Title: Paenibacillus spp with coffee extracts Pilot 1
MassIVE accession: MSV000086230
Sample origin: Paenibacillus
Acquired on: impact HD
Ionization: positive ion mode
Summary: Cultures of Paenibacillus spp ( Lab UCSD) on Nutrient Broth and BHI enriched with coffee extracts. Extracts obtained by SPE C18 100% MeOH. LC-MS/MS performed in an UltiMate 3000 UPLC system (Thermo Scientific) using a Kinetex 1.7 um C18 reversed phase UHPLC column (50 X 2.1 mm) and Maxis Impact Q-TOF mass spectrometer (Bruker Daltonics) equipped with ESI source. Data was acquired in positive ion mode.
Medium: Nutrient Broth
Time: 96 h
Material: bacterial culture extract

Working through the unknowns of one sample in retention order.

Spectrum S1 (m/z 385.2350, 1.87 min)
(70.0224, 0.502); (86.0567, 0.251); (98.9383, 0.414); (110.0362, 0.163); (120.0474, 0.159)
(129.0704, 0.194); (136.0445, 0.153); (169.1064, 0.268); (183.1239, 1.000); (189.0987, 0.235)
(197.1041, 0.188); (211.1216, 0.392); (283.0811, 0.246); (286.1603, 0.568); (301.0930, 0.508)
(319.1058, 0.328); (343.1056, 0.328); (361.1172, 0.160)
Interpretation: No confident match or formula.

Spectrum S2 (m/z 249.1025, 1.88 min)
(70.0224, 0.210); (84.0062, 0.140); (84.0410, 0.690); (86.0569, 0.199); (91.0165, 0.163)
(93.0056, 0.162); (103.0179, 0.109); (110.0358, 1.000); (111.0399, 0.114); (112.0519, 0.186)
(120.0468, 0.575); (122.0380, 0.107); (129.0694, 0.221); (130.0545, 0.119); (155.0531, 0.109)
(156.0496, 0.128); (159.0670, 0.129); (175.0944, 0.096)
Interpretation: Not annotated.

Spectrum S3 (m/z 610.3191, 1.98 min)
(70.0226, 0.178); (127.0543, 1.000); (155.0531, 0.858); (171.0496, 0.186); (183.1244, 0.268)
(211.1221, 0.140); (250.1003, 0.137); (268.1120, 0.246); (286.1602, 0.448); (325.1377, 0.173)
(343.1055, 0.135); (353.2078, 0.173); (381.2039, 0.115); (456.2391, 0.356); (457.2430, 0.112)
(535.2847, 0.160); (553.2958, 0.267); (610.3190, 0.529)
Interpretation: Neutral losses: C2H5NO2 to 535.2847. Fragments with one fitting formula: 127.0543 C10H7+.

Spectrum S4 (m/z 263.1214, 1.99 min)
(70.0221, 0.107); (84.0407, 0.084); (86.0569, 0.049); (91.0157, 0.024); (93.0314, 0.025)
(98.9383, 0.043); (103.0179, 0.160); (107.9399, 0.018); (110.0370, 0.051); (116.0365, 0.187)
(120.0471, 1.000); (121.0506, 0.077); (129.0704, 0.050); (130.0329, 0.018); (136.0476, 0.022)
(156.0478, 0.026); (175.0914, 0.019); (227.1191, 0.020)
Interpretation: Ranked ion formulas (unconfirmed): C14H19N2OS+ (49% of fragment height).

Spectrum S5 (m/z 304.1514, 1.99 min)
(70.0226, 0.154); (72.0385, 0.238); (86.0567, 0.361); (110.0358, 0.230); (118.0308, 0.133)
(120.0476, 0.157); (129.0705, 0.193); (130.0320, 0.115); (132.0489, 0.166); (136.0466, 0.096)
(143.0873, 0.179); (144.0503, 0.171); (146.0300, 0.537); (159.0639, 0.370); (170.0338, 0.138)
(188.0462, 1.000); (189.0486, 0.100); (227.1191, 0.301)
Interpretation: Unassigned.

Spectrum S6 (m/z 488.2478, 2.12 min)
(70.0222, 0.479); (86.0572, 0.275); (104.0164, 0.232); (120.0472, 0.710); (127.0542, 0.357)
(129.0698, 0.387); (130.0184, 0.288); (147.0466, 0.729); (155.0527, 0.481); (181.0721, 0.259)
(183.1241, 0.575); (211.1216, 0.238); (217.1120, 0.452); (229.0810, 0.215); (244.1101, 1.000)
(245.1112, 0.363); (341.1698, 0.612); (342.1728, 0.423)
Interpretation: Fragments with one fitting formula: 127.0542 C10H7+.

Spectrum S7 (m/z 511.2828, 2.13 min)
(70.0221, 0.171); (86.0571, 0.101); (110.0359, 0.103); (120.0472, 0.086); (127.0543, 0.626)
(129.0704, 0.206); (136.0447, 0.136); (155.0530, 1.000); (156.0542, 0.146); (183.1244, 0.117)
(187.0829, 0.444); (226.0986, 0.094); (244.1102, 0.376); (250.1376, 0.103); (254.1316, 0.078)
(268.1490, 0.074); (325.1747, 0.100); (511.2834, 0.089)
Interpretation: Fragments with one fitting formula: 127.0543 C10H7+.

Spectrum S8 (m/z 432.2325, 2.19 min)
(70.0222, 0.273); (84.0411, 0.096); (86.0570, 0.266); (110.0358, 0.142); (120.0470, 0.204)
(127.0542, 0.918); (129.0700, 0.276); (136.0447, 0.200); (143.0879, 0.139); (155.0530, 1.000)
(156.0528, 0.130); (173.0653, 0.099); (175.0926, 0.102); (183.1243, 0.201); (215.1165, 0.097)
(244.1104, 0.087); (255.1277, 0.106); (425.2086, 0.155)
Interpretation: Fragments with one fitting formula: 127.0542 C10H7+.

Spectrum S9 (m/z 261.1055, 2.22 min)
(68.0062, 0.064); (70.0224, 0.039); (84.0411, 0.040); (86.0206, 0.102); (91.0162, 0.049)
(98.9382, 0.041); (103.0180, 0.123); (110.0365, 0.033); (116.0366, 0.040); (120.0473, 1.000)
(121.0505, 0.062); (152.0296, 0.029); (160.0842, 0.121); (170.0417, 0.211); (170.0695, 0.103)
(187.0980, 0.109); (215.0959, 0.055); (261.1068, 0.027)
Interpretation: Ranked ion formulas (unconfirmed): C14H17N2OS+ (33% of fragment height). Neutral losses: C3H9NO2 to 170.0417.

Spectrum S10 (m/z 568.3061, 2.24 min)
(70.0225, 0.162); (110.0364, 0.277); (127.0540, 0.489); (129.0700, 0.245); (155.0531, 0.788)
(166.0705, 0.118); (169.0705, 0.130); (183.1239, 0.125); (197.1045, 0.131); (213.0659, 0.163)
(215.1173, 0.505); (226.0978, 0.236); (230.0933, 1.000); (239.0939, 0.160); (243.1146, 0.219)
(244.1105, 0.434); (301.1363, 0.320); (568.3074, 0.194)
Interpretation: Fragments with one fitting formula: 127.0540 C10H7+.

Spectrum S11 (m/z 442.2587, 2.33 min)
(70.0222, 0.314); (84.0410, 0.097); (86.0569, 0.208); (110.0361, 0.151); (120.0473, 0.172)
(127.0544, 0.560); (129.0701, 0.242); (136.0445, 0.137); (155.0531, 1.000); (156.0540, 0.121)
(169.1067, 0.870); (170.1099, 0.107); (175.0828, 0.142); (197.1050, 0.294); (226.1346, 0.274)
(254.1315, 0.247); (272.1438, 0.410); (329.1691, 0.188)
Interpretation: Fragments with one fitting formula: 127.0544 C10H7+.

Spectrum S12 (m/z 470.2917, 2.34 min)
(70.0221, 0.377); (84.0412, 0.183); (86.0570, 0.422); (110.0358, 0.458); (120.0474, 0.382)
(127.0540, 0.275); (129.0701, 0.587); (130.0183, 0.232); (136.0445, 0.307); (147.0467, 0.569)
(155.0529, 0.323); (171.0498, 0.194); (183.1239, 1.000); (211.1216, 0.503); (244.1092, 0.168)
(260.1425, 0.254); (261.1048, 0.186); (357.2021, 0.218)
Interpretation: Fragments with one fitting formula: 127.0540 C10H7+.

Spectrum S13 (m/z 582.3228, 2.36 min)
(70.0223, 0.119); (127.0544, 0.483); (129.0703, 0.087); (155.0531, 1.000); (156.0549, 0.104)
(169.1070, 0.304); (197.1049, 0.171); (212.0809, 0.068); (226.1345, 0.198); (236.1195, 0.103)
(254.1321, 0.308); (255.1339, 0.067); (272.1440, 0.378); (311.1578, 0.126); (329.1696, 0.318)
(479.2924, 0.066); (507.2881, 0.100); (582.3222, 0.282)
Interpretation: Fragments with one fitting formula: 127.0544 C10H7+.

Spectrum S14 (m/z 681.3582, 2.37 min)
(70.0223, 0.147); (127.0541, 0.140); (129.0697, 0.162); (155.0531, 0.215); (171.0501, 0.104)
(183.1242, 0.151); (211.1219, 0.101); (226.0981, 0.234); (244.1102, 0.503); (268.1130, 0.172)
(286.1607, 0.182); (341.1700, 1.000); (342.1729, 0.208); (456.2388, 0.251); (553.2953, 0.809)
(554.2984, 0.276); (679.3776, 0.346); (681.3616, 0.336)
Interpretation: Fragments with one fitting formula: 127.0541 C10H7+.

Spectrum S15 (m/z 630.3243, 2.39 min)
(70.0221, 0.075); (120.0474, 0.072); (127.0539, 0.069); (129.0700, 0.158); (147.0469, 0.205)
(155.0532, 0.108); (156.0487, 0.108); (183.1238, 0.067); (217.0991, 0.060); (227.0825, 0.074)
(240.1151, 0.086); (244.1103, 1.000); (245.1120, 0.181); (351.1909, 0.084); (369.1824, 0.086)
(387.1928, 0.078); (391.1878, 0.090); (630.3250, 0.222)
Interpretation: Fragments with one fitting formula: 127.0539 C10H7+.

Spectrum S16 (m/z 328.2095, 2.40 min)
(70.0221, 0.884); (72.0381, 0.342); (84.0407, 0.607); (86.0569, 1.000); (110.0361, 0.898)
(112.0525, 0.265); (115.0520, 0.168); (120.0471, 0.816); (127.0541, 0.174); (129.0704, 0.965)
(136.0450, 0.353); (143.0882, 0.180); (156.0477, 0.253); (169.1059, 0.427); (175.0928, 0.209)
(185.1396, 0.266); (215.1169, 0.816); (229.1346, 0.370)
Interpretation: Fragments with one fitting formula: 127.0541 C10H7+.

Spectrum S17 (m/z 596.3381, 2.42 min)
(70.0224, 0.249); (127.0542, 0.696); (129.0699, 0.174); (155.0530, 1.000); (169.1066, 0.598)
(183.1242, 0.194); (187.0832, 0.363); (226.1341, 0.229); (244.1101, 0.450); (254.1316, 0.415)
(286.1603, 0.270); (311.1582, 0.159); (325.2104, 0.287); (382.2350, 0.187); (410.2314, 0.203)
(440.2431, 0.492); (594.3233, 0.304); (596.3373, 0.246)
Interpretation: Fragments with one fitting formula: 127.0542 C10H7+.

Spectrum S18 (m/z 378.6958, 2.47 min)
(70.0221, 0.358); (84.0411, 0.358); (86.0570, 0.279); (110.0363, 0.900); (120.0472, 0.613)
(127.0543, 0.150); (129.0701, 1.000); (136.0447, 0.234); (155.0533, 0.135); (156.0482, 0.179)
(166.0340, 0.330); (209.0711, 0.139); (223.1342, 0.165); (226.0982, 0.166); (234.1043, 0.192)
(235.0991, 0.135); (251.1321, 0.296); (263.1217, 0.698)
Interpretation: Fragments with one fitting formula: 127.0543 C10H7+.

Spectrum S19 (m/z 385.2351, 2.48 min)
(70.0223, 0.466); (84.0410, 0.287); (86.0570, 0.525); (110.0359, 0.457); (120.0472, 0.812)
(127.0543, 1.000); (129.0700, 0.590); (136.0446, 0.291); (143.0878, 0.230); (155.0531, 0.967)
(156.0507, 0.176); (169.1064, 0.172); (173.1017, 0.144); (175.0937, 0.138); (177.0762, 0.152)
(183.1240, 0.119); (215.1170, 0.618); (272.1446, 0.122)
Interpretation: Fragments with one fitting formula: 127.0543 C10H7+.

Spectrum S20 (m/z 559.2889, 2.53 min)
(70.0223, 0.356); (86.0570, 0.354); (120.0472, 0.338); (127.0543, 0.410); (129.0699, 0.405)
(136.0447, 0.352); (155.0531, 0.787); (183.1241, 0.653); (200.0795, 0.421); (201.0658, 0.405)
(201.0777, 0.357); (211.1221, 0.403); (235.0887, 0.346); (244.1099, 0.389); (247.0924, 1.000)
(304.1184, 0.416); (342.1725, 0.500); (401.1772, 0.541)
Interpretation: Fragments with one fitting formula: 127.0543 C10H7+.

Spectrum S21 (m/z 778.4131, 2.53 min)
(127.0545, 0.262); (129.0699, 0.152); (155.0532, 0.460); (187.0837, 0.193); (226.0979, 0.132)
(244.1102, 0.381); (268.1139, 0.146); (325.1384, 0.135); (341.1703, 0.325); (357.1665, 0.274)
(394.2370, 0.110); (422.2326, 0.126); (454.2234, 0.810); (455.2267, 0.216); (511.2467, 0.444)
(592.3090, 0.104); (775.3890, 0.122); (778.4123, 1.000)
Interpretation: Fragments with one fitting formula: 127.0545 C10H7+.

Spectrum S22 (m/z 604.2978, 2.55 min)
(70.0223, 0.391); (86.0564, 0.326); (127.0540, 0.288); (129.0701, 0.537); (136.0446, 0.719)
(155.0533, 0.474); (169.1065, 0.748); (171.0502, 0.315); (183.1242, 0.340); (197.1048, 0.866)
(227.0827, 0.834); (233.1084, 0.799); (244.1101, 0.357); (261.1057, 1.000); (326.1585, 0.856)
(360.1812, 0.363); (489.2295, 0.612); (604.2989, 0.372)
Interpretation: Fragments with one fitting formula: 127.0540 C10H7+.

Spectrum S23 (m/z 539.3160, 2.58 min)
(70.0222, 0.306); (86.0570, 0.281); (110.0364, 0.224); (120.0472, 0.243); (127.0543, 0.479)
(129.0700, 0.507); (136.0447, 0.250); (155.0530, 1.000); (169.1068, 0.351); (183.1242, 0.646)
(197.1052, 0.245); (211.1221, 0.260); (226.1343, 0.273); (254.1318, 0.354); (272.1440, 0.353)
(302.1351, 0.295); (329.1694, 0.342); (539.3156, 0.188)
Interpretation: Fragments with one fitting formula: 127.0543 C10H7+.

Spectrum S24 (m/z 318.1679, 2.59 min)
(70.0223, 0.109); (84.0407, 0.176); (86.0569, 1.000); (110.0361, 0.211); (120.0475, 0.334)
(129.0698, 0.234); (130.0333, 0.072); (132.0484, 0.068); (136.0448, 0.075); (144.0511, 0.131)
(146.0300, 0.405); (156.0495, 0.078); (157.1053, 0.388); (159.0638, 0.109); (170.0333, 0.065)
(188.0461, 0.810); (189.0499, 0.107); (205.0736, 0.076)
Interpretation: Ion formula probably C13H24N3O6+. This spectrum alone may not be enough to confirm it.

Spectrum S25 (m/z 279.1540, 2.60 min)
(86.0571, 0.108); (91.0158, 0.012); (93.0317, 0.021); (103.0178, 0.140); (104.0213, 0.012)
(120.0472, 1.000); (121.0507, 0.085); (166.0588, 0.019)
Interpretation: Ranked ion formulas (unconfirmed): C15H23N2OS+ (55% of fragment height).
